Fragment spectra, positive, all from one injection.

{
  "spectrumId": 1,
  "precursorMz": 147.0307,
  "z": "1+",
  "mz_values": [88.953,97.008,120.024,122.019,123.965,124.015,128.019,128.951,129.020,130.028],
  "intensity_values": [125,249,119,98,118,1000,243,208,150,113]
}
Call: Reads as inorganic or metal-containing ion. A better scan would help confirm this. Elutes at 16 s.

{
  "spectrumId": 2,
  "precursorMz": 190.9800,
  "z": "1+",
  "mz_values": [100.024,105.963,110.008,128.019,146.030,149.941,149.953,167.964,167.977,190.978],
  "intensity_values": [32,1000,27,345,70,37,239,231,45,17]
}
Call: Reads as inorganic or metal-containing ion. Elutes at 17 s.

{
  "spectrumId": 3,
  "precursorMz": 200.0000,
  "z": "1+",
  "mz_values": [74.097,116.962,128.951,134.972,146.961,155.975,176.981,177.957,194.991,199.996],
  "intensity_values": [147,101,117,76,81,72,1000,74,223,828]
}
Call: Reads as inorganic or metal-containing ion. Elutes at 17 s.

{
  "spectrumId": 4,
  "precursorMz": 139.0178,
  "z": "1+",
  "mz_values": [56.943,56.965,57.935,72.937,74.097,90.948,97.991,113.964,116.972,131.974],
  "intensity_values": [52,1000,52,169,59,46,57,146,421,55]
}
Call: Reads as inorganic or metal-containing ion. Elutes at 20 s.

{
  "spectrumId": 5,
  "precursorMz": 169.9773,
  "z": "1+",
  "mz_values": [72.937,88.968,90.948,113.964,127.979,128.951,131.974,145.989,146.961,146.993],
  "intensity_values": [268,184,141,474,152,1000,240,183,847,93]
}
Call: Reads as inorganic or metal-containing ion. Elutes at 20 s.

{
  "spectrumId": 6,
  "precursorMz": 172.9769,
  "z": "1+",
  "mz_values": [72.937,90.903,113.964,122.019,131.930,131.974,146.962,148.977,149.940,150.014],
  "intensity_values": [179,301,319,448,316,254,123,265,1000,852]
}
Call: Reads as inorganic or metal-containing ion. Elutes at 20 s.

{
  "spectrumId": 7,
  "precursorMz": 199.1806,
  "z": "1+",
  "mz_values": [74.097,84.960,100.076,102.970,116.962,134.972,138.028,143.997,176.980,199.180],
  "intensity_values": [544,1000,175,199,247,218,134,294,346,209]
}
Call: Composition C11H23N2O+; not identified further. A better scan would help confirm this. Some main peaks are unassigned, so the spectrum may be mixed. Elutes at 20 s.

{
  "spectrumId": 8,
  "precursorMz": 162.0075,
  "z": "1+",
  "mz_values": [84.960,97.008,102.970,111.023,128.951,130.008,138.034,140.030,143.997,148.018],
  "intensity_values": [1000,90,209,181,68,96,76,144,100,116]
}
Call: Reads as inorganic or metal-containing ion. Elutes at 21 s.

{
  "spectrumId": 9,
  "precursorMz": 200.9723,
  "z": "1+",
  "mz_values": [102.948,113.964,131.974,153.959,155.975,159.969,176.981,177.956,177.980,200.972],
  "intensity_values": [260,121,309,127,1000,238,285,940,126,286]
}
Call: Reads as inorganic or metal-containing ion. Elutes at 22 s.

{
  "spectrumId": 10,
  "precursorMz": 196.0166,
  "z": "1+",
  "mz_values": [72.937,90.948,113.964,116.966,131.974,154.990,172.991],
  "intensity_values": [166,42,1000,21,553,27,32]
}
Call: Reads as inorganic or metal-containing ion. Elutes at 23 s.

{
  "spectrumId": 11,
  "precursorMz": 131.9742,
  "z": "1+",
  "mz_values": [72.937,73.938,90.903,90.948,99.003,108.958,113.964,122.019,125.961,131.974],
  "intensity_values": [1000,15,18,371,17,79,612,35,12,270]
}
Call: Reads as inorganic or metal-containing ion. Elutes at 26 s.

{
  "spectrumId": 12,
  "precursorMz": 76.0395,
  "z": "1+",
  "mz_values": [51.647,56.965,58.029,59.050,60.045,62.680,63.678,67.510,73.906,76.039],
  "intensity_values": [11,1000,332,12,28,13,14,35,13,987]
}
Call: Composition C2H6NO2+; not identified further. Elutes at 27 s.

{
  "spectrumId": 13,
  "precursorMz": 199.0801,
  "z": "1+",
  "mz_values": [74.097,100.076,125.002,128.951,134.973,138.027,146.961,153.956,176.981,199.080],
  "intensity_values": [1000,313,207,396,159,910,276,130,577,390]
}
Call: No annotation. Elutes at 29 s.

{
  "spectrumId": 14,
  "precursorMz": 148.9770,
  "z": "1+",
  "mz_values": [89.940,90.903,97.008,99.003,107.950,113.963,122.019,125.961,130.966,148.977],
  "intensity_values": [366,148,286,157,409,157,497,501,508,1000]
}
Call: Reads as inorganic or metal-containing ion. Elutes at 29 s.

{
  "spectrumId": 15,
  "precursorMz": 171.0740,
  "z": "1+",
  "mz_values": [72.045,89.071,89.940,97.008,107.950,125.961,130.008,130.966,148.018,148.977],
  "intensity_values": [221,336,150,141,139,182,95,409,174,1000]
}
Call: Composition C5H12N2NaO3+; not identified further. This ion alone may not settle the call. Some main peaks are unassigned, so the spectrum may be mixed. Elutes at 32 s.

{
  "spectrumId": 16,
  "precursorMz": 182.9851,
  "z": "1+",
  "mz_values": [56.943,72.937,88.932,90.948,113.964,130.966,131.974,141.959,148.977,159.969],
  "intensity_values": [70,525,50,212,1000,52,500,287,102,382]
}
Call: Reads as inorganic or metal-containing ion. Elutes at 34 s.

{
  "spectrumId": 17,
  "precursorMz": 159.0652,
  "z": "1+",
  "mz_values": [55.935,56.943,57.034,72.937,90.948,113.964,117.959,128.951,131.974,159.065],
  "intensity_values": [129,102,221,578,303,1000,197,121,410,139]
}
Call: Tentative composition C7H11O4+. This spectrum alone may not be enough to confirm it. Some main peaks are unassigned, so the spectrum may be mixed. Elutes at 34 s.

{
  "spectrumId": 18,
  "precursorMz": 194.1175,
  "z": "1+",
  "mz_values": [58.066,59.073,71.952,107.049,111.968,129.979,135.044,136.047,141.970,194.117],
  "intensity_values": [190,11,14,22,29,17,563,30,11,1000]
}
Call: Ion C11H16NO2+, likely [M]+ of C11H16NO2; structure open. Elutes at 34 s.
Peak assignments: 58.066 = C3H8N+; 135.044 = C8H7O2+ (loss of C3H9N); 194.117 = C11H16NO2+ (precursor)
Candidates for C11H16NO2 [M]+, with the chance of each: (4-carboxyphenyl)methyl-trimethylazanium, C[N+](C)(C)Cc1ccc(C(=O)O)cc1: 57%; (3-carboxyphenyl)methyl-trimethylazanium, C[N+](C)(C)Cc1cccc(C(=O)O)c1: 6%; none of these: 37%

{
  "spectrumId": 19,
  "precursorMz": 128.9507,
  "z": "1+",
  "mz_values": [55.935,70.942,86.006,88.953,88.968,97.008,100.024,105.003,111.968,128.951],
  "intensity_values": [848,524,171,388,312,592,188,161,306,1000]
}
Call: Reads as inorganic or metal-containing ion. Elutes at 35 s.

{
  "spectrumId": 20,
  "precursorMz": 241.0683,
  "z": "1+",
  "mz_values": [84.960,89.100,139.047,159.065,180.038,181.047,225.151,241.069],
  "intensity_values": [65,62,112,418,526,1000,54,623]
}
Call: Tentatively triacetin, CC(=O)OCC(COC(C)=O)OC(C)=O (C9H14O6, [M+Na]+). Elutes at 36 s.
Peak assignments: 159.065 = C7H11O4+ (loss of C2H3NaO2); 181.047 = C7H10NaO4+ (loss of C2H4O2); 241.069 = C9H14NaO6+ (precursor)
Candidates for C9H14O6 [M+Na]+, with the chance of each: triacetin, CC(=O)OCC(COC(C)=O)OC(C)=O: 65%; dimethyl 3-acetyloxypentanedioate, COC(=O)CC(CC(=O)OC)OC(C)=O: 5%; none of these: 30%

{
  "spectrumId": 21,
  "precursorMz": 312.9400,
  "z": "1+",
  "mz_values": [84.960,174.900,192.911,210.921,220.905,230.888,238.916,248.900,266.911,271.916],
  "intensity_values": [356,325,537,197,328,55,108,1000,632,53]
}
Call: Reads as inorganic or metal-containing ion. Elutes at 37 s.

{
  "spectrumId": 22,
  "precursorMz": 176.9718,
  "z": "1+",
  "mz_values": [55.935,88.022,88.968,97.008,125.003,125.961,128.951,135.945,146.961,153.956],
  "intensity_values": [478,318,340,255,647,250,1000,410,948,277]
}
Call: Reads as inorganic or metal-containing ion. Elutes at 38 s.

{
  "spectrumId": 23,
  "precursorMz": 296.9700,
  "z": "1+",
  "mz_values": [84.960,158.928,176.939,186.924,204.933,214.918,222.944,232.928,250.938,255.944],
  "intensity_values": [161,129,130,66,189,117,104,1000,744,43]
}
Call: Reads as inorganic or metal-containing ion. Elutes at 39 s.

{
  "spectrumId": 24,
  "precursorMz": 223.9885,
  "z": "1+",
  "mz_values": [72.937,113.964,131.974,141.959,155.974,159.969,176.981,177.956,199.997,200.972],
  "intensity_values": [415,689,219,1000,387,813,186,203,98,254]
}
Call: Reads as inorganic or metal-containing ion. Elutes at 40 s.

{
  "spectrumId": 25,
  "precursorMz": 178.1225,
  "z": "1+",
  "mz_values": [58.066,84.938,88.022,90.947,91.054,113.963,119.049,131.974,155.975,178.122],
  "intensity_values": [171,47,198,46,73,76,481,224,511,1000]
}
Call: Composition C11H16NO+; not identified further. Elutes at 40 s.

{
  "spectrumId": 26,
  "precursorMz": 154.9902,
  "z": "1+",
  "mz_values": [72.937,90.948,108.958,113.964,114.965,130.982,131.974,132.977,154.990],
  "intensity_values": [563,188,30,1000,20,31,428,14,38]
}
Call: Reads as inorganic or metal-containing ion. Elutes at 40 s.

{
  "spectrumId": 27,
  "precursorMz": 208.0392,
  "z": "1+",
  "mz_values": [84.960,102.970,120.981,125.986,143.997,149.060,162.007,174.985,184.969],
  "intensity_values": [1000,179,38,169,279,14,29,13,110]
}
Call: Likely calcium adduct ion: CaC7H10N3O2+. Elutes at 41 s.

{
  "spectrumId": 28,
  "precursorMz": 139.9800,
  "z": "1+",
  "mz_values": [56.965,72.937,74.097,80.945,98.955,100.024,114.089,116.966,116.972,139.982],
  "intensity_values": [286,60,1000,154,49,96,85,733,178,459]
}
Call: Reads as inorganic or metal-containing ion. Elutes at 41 s.

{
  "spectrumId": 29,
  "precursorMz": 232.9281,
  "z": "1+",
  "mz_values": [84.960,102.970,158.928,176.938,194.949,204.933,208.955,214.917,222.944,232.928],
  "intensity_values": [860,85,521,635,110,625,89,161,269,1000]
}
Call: Reads as inorganic or metal-containing ion. Elutes at 44 s.

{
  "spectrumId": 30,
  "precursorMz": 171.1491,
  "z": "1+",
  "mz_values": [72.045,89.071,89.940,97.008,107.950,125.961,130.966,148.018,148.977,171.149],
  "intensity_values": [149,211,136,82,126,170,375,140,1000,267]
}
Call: Tentative composition C9H19N2O+. Some main peaks are unassigned, so the spectrum may be mixed. Elutes at 45 s.

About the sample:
MS platform: Q Exactive
Preparation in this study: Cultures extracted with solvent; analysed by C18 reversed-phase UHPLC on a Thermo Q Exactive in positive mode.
Run type: standard
Method: C18 RP-UHPLC positive, Q Exactive
Study: cheese cultures - Jan 2018
